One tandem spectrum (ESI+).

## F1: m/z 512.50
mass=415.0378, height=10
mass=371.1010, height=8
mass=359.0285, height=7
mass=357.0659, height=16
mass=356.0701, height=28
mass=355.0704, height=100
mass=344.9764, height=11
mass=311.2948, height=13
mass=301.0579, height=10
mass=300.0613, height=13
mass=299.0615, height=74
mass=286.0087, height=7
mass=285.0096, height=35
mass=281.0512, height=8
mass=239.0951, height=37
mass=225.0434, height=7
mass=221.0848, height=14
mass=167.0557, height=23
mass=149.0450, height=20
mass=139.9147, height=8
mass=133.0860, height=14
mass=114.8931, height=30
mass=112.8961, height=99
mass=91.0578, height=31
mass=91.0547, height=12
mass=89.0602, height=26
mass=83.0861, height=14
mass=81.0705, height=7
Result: Reads as siloxane background ion. Retention time: 19.4 min.

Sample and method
Species named by the depositors: Water
Study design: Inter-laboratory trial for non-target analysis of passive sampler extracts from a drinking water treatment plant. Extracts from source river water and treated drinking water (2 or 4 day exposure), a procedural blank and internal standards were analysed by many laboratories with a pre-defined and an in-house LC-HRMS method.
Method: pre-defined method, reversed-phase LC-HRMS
Material: drinking water passive sampler extract
Repository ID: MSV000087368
